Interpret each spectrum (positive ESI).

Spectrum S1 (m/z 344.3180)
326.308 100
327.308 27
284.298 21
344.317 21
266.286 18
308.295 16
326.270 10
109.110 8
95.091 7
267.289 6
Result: Mass differences fit H2O to 326.308, 2 H2O to 308.295, C2H4O2 to 284.298. Ion formula C20H42NO3+; adduct and structure open. A better scan would help confirm this. Estimated probability 0.96. Eluted at 6.4 min.

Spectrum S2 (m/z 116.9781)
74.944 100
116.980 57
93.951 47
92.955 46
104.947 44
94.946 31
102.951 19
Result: Reads as inorganic or metal-containing ion. Estimated probability 0.80. Eluted at 8.7 min.

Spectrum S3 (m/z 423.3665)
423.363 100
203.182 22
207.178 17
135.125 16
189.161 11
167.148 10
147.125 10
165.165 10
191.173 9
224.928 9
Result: Low-mass fragments fit 165.165 C12H21+, 147.125 C5H15N4O+. Eluted at 7.8 min.

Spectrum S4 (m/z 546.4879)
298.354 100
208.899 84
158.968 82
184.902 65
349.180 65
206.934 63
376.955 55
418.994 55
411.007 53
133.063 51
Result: Ion formula C33H65NNaO3+; adduct and structure open. Another ion of the same compound would help confirm this. Some main peaks are unassigned, so the spectrum may be mixed. Eluted at 9.4 min.

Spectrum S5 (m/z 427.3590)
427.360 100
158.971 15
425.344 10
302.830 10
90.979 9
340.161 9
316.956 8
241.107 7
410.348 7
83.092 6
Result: Tentative composition C29H47O2+. A better scan would help confirm this. Eluted at 8.3 min.

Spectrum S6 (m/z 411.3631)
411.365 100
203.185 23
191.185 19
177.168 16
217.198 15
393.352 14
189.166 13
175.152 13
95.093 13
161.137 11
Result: Mass differences fit H2O to 393.352. Tentative composition C29H47O+. Some main peaks are unassigned, so the spectrum may be mixed. Eluted at 7.3 min.

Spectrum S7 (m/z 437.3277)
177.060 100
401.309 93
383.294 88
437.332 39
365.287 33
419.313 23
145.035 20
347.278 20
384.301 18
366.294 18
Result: Mass differences fit 3 H2O to 383.294. Ion formula C26H45O5+; adduct and structure open. Eluted at 4.2 min.

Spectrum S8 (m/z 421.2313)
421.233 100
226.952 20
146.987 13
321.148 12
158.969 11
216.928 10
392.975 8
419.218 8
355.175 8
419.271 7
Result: Tentative composition C18H39NaO7P+. A better scan would help confirm this. Eluted at 10.5 min.

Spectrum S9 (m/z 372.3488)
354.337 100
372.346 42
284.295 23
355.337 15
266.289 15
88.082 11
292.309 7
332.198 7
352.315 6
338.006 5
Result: Mass differences fit H2O to 354.337. A weak lead: Cer 22:0;O2, C22H45NO3, [M+H]+. Estimated probability 0.65. Eluted at 6.9 min.

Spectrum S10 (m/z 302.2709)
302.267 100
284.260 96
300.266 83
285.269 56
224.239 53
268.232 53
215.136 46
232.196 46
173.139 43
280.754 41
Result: Mass differences fit H2O to 284.260. Fragment formulas: 284.260 C17H34NO2+, 224.239 C15H30N+. Tentative composition C17H36NO3+. Eluted at 5.3 min.

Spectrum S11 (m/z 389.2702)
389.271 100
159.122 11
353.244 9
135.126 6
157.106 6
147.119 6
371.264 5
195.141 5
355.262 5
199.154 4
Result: Tentative composition C24H37O4+. Eluted at 4.7 min.

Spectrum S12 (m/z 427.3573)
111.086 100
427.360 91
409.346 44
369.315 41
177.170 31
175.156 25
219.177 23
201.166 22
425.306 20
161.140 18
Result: Mass differences fit H2O to 409.346. Ion formula C29H47O2+; adduct and structure open. Some main peaks are unassigned, so the spectrum may be mixed. Eluted at 5.9 min.

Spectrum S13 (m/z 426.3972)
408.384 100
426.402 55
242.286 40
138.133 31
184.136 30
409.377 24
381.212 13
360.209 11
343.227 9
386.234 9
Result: Mass differences fit H2O to 408.384. Eluted at 7.7 min.

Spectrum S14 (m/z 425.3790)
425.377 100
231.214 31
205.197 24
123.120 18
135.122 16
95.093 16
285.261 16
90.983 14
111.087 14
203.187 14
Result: Tentative composition C30H49O+. Some main peaks are unassigned, so the spectrum may be mixed. Eluted at 8.7 min.

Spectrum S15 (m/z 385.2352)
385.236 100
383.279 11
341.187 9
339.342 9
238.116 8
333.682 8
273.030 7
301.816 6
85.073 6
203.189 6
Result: Tentative composition C22H34NaO4+. Another ion of the same compound would help confirm this. Eluted at 7.8 min.

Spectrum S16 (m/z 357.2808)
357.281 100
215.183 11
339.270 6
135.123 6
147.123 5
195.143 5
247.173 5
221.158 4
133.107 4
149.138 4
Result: Mass differences fit H2O to 339.270. Tentative composition C24H37O2+. Eluted at 5.3 min.

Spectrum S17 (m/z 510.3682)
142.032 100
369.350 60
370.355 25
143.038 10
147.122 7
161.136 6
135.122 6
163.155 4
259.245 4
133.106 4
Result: Mass differences fit C2H8NO4P to 369.350. Tentative composition C29H53NO4P+. A better scan would help confirm this. Some main peaks are unassigned, so the spectrum may be mixed. Eluted at 7.0 min.

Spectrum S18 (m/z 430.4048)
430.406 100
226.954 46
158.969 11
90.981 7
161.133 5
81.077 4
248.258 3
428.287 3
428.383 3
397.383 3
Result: Tentative composition C29H52NO+. Another ion of the same compound would help confirm this. Eluted at 9.7 min.

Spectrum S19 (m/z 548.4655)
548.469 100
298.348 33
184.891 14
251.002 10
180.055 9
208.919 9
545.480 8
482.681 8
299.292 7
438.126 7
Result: Ion formula C32H63NNaO4+; adduct and structure open. Another ion of the same compound would help confirm this. Eluted at 8.9 min.

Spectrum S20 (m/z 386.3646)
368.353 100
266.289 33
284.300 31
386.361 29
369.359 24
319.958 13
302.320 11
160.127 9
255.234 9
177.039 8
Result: Mass differences fit H2O to 368.353. Likely the lipid Cer 23:0;O2 (C23H47NO3, [M+H]+). Eluted at 7.1 min.

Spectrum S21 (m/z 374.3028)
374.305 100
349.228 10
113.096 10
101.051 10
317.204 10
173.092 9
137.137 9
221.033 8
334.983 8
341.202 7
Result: Tentative composition C22H41NNaO2+. Another ion of the same compound would help confirm this. Eluted at 6.9 min.

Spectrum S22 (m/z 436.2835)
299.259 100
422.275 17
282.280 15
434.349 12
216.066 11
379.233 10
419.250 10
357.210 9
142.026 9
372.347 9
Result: Tentative composition C21H43NO6P+. A better scan would help confirm this. Estimated probability 0.75. Eluted at 5.6 min.

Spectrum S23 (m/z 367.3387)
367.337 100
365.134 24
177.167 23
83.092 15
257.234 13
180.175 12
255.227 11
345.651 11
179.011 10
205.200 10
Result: Tentative composition C27H43+. A better scan would help confirm this. Eluted at 6.2 min.

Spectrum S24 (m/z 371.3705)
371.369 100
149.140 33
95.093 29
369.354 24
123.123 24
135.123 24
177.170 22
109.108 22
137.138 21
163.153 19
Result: Tentative composition C27H47+. A better scan would help confirm this. Some main peaks are unassigned, so the spectrum may be mixed. Eluted at 9.5 min.

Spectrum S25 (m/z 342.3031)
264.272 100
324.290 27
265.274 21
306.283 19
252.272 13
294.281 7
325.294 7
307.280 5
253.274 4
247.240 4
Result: Mass differences fit 2 H2O to 306.283. Ion formula C20H40NO3+; adduct and structure open. A better scan would help confirm this. Some main peaks are unassigned, so the spectrum may be mixed. Eluted at 6.2 min.

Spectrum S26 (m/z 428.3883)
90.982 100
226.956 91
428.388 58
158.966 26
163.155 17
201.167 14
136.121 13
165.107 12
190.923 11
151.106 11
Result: Low-mass fragments fit 163.155 C6H19N4O+. Eluted at 9.3 min.

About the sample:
Organism: Homo sapiens
Instrument: impact
Study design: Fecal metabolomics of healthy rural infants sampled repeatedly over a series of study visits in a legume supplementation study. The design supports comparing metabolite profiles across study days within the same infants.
Clinical group: healthy
Extract: ethanol-water (9:1)
Material: feces
Time: day 12
Method: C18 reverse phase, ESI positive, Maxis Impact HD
Study: Malawi Legume Study
